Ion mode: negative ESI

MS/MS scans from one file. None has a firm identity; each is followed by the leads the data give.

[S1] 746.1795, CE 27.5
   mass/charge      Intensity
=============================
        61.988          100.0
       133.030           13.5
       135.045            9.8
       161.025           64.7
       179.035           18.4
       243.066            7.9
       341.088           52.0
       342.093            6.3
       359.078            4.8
Tentative formulas, best first: C30H36NO21- (92% of fragment height). If C30H36NO21-: fragments: 359.078 C18H15O8-, 341.088 C15H17O9-, 243.066 C14H11O4-, 179.035 C9H7O4-, 161.025 C9H5O3-, 135.045 C8H7O2-, 133.030 C8H5O2-. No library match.

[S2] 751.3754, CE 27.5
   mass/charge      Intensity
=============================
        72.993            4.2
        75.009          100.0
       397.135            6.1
Tentative formulas, best first: C35H59O17- (88% of fragment height). If C35H59O17-: main product ions: 397.135 C15H25O12-, 75.009 C2H3O3-, 72.993 C2HO3-. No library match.

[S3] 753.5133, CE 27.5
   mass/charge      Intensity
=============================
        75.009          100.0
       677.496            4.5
Low-mass fragments fit 75.009 C2H3O3-. Tentative formulas, best first: C37H73N2O13- (81% of fragment height). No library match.

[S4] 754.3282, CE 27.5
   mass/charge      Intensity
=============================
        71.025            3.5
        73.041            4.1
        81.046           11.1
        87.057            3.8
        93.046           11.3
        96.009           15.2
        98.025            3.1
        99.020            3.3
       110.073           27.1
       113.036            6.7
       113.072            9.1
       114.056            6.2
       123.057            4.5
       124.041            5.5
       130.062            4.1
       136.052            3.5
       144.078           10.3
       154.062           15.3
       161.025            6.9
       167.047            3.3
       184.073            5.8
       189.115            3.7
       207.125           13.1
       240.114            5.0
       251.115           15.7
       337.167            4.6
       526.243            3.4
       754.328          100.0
Low-mass fragments fit 154.062 C6H8N3O2-, 144.078 C5H10N3O2-, 124.041 C6H6NO2-, 123.057 C6H7N2O-, 114.056 C5H8NO2-, 113.072 C5H9N2O-, 113.036 C4H5N2O2-, 110.073 C5H8N3-, 99.020 C3H3N2O2-, 98.025 C4H4NO2-, 96.009 C4H2NO2-, 93.046 C5H5N2-, 87.057 C3H7N2O-, 81.046 C4H5N2-, 73.041 C2H5N2O-, 71.025 C2H3N2O-. Formula: undetermined. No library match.

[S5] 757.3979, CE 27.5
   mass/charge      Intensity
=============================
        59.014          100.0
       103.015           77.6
Low-mass fragments fit 59.014 C2H3O2-. Tentative formulas, best first: C33H61N2O17- (88% of fragment height). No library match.

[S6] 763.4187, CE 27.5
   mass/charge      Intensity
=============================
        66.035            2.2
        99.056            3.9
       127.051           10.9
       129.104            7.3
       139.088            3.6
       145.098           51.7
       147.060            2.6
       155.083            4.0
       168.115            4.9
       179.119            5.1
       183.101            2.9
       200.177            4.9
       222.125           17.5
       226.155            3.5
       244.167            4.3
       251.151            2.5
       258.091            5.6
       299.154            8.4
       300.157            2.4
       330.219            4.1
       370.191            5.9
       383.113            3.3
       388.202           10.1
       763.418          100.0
Best ion formula, uncertain: C36H59N8O8S-. (p = 0.59).
Peak assignments: 66.035 C4H4N-; 99.056 C4H7N2O-; 127.051 C5H7N2O2-; 129.104 C6H13N2O-; 139.088 C7H11N2O-; 145.098 C6H13N2O2-; 147.060 C5H11N2OS-; 155.083 C7H11N2O2-; 168.115 C8H14N3O-; 179.119 C10H15N2O-; 200.177 C10H22N3O-; 222.125 C11H16N3O2-; 244.167 C11H22N3O3-; 299.154 C12H27O6S-; 330.219 C19H28N3O2-; 370.191 C15H32NO7S-; 763.418 precursor
Possible structures for C36H60N8O8S [M-H]- (probability): CCC(C)C(NC(=O)C(CCC(N)=O)NC(=O)C(N)CCSC)C(=O)NC(Cc1ccccc1)C(=O)NC(C(=O)NC(CCCCN)C(=O)O)C(C)C, p=21%; not listed, p=79%

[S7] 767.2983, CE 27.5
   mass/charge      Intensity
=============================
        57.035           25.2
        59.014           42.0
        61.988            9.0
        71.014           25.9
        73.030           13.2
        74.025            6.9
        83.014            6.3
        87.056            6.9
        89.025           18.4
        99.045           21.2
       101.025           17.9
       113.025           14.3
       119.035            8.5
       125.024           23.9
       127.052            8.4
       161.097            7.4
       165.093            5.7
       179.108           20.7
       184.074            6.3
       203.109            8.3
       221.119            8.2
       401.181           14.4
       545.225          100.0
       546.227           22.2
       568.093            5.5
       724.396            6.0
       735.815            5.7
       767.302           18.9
Best ion formula, uncertain: C33H51O20-. (p = 0.59).
Peak assignments: 57.035 C3H5O-; 59.014 C2H3O2-; 71.014 C3H3O2-; 73.030 C3H5O2-; 83.014 C4H3O2-; 89.025 C3H5O3-; 99.045 C5H7O2-; 101.025 C4H5O3-; 113.025 C5H5O3-; 119.035 C4H7O4-; 125.024 C6H5O3-; 161.097 C11H13O-; 165.093 C10H13O2-; 179.108 C11H15O2-; 203.109 C13H15O2-; 221.119 C13H17O3-; 545.225 C25H37O13-; 767.302 precursor

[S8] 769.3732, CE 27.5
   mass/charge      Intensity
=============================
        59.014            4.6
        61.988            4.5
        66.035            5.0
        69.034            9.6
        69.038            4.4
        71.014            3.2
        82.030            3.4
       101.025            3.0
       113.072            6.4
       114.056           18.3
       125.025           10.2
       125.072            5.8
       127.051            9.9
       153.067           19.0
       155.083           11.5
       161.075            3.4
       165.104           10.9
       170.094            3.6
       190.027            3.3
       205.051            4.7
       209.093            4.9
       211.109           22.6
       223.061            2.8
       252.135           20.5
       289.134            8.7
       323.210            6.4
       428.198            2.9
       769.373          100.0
Low-mass fragments fit 170.094 C7H12N3O2-, 165.104 C9H13N2O-, 155.083 C7H11N2O2-, 153.067 C7H9N2O2-, 127.051 C5H7N2O2-, 125.072 C6H9N2O-, 125.025 C6H5O3-, 114.056 C5H8NO2-, 113.072 C5H9N2O-, 101.025 C4H5O3-, 82.030 C4H4NO-, 71.014 C3H3O2-, 66.035 C4H4N-, 59.014 C2H3O2-. Formula: undetermined. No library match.

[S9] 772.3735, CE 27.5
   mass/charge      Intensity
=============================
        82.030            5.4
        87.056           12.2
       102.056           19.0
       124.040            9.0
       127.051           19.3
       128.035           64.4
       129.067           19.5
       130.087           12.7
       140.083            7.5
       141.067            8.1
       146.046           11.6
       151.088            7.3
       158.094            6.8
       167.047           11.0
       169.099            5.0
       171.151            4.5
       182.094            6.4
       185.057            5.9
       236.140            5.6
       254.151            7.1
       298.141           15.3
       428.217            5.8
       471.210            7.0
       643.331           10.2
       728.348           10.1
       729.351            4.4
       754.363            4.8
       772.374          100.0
Precursor loses C5H7NO3 to 643.331. Low-mass fragments fit 171.151 C9H19N2O-, 169.099 C8H13N2O2-, 158.094 C6H12N3O2-, 151.088 C8H11N2O-, 146.046 C5H8NO4-, 141.067 C6H9N2O2-, 130.087 C6H12NO2-, 129.067 C5H9N2O2-, 128.035 C5H6NO3-, 127.051 C5H7N2O2-, 124.040 C6H6NO2-, 102.056 C4H8NO2-, 87.056 C3H7N2O-, 82.030 C4H4NO-. Formula: undetermined. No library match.

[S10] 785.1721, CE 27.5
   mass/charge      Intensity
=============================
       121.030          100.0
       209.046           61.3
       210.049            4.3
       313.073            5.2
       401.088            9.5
Tentatively O=C(O)c1ccc(C(=O)OCCOC(=O)c2ccc(C(=O)OCCOC(=O)c3ccc(C(=O)OCCOC(=O)c4ccc(C(=O)OCCO)cc4)cc3)cc2)cc1 (C40H34O17, [M-H]-). (p = 0.67).
Peak assignments: 121.030 C7H5O2-; 209.046 C10H9O5-; 313.073 C17H13O6-; 401.088 C20H17O9-
Possible structures for C40H34O17 [M-H]- (probability): O=C(O)c1ccc(C(=O)OCCOC(=O)c2ccc(C(=O)OCCOC(=O)c3ccc(C(=O)OCCOC(=O)c4ccc(C(=O)OCCO)cc4)cc3)cc2)cc1, p=67%; not listed, p=33%

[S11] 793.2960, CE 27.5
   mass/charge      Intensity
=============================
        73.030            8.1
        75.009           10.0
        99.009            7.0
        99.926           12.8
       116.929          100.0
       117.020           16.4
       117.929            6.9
Low-mass fragments fit 117.020 C4H5O4-, 99.009 C4H3O3-, 75.009 C2H3O3-, 73.030 C3H5O2-. Formula: undetermined. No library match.

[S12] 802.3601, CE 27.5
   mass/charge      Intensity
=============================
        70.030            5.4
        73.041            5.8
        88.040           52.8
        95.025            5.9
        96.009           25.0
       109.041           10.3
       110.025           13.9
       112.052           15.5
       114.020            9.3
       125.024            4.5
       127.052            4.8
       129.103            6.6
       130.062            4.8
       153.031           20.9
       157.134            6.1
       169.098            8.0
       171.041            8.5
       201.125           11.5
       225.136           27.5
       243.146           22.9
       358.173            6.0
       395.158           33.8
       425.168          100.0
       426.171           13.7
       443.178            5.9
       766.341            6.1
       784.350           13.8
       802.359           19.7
Precursor loses H2O to 784.350. Low-mass fragments fit 171.041 C6H7N2O4-, 169.098 C8H13N2O2-, 153.031 C6H5N2O3-, 129.103 C6H13N2O-, 114.020 C4H4NO3-, 112.052 C4H6N3O-, 110.025 C5H4NO2-, 109.041 C5H5N2O-, 96.009 C4H2NO2-, 95.025 C4H3N2O-, 88.040 C3H6NO2-, 73.041 C2H5N2O-, 70.030 C3H4NO-. Formula: undetermined. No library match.

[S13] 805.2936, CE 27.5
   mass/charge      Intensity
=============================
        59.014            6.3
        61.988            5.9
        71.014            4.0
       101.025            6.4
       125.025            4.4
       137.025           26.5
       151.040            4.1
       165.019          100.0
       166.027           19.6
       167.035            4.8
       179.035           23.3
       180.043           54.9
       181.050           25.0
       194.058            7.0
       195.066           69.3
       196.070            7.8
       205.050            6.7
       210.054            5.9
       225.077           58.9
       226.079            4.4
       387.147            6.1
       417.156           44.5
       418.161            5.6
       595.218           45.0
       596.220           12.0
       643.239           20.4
Tentatively COc1cc(C(O)C(CO)Oc2c(OC)cc(C3OCC4C(c5cc(OC)c(OC6OC(CO)C(O)C(O)C6O)c(OC)c5)OCC34)cc2OC)cc(OC)c1O or a related isomer (C39H50O18, [M-H]-). Likely class: Lignan glycosides. (p = 0.52).
Peak assignments: 59.014 C2H3O2-; 71.014 C3H3O2-; 101.025 C4H5O3-; 125.025 C6H5O3-; 137.025 C7H5O3-; 151.040 C8H7O3-; 165.019 C8H5O4-; 166.027 C8H6O4-•; 167.035 C8H7O4-; 179.035 C9H7O4-; 180.043 C9H8O4-•; 181.050 C9H9O4-; 195.066 C10H11O4-; 205.050 C11H9O4-; 225.077 C11H13O5-; 387.147 C21H23O7-; 417.156 C22H25O8-; 643.239 C33H39O13-

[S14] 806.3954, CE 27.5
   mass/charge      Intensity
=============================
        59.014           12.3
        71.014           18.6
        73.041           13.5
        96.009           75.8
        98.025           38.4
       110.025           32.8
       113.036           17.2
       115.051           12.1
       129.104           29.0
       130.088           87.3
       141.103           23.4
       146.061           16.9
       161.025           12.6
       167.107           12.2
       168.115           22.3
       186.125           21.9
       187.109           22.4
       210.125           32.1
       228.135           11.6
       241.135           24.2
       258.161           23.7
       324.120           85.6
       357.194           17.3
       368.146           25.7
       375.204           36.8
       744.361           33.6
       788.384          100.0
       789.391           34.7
Low-mass fragments fit 168.115 C8H14N3O-, 141.103 C7H13N2O-, 130.088 C6H12NO2-, 129.104 C6H13N2O-, 115.051 C4H7N2O2-, 113.036 C4H5N2O2-, 110.025 C5H4NO2-, 98.025 C4H4NO2-, 96.009 C4H2NO2-, 73.041 C2H5N2O-, 71.014 C3H3O2-, 59.014 C2H3O2-. Formula: undetermined. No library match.

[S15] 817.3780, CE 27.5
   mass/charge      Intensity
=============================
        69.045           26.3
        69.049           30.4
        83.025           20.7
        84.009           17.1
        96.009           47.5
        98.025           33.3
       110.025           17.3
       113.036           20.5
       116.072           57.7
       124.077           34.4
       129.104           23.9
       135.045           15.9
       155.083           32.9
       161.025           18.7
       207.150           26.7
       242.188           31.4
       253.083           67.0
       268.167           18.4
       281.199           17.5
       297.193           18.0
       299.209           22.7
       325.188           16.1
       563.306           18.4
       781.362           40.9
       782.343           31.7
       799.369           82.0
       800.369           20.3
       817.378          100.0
Precursor loses H2O to 799.369, H2O + NH3 to 782.343. Low-mass fragments fit 155.083 C7H11N2O2-, 129.104 C6H13N2O-, 124.077 C7H10NO-, 116.072 C5H10NO2-, 113.036 C4H5N2O2-, 110.025 C5H4NO2-, 98.025 C4H4NO2-, 96.009 C4H2NO2-, 84.009 C3H2NO2-, 83.025 C3H3N2O-. Formula: undetermined. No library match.

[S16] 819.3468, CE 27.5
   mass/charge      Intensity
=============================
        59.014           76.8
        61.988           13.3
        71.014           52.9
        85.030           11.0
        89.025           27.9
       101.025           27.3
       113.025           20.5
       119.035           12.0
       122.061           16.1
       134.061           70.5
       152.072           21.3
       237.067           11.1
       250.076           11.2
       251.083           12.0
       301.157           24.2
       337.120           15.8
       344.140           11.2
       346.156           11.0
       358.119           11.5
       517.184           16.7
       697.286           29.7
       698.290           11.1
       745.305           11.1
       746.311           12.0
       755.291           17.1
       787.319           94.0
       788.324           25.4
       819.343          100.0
Low-mass fragments fit 152.072 C8H10NO2-, 122.061 C7H8NO-, 119.035 C4H7O4-, 113.025 C5H5O3-, 101.025 C4H5O3-, 89.025 C3H5O3-, 85.030 C4H5O2-, 71.014 C3H3O2-, 59.014 C2H3O2-. Formula: undetermined. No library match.

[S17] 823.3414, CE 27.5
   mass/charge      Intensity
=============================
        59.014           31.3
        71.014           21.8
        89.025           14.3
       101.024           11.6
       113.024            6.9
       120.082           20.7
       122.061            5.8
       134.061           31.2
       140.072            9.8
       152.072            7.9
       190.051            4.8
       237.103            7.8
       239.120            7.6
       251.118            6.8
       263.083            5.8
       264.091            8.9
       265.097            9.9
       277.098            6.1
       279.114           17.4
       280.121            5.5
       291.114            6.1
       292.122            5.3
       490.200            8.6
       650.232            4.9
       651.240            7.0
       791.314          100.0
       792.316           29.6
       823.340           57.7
Low-mass fragments fit 152.072 C8H10NO2-, 140.072 C7H10NO2-, 122.061 C7H8NO-, 120.082 C8H10N-, 113.024 C5H5O3-, 101.024 C4H5O3-, 89.025 C3H5O3-, 71.014 C3H3O2-, 59.014 C2H3O2-. Formula: undetermined. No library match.

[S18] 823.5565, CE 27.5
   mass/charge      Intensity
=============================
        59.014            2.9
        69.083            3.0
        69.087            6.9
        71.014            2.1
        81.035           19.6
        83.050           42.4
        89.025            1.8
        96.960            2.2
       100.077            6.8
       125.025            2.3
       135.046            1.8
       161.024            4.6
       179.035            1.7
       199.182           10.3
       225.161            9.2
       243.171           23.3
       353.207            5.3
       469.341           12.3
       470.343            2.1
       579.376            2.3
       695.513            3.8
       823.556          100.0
Low-mass fragments fit 125.025 C6H5O3-, 100.077 C5H10NO-, 83.050 C5H7O-, 81.035 C5H5O-, 59.014 C2H3O2-. Formula: undetermined. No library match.

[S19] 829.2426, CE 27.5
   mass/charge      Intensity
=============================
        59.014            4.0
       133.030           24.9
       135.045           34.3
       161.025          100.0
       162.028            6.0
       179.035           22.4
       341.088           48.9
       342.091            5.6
Best ion formula, uncertain: C36H45O22-. (p = 0.70).
Peak assignments: 59.014 C2H3O2-; 133.030 C8H5O2-; 135.045 C8H7O2-; 161.025 C9H5O3-; 179.035 C9H7O4-; 341.088 C15H17O9-
